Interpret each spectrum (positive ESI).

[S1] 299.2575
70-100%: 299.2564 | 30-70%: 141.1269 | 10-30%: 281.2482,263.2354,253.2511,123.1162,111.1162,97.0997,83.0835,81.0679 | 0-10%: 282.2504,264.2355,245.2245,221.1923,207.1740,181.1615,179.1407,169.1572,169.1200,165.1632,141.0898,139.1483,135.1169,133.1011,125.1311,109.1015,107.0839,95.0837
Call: Likely formula C18H34O3 ([M+H]+, ion C18H35O3+). Confidence 0.87. It comes off at 6.6 min.
Peak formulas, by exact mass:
- 109.1015 = C8H13+ (C10H22O3 lost)
- 111.1162 = C8H15+ (C10H20O3 lost)
- 123.1162 = C9H15+ (C9H20O3 lost)
- 133.1011 = C10H13+ (C8H22O3 lost)
- 135.1169 = C10H15+ (C8H20O3 lost)
- 139.1483 = C10H19+ (C8H16O3 lost)
- 141.1269 = C9H17O+ (C9H18O2 lost)
- 165.1632 = C12H21+ (C6H14O3 lost)
- 253.2511 = C17H33O+ (CH2O2 lost)
- 263.2354 = C18H31O+ (2 H2O lost)
- 281.2482 = C18H33O2+ (H2O lost)
- 299.2564 = C18H35O3+ precursor
Candidates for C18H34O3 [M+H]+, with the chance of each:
- 10-Oxooctadecanoic acid, CCCCCCCCC(=O)CCCCCCCCC(=O)O, p=0.26
- FA 18:1+1O, CCCCCCCCC1OC1CCCCCCCC(=O)O, p=0.05
- none of these, p=0.69

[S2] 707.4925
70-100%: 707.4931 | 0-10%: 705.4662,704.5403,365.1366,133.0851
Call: Ion formula probably C35H72NaO12+. Another ion of the same compound would help confirm this. It comes off at 6.5 min.

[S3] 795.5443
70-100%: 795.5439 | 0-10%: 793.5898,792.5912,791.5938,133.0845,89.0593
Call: Ion formula probably C39H80NaO14+. Another ion of the same compound would help confirm this. It comes off at 6.5 min.

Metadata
Organism or sample type: Homo sapiens
Mass spectrometer: maXis
Study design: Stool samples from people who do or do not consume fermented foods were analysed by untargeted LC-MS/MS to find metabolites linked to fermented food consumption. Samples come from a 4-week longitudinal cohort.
Material: feces
Dataset: Danone fermentation study
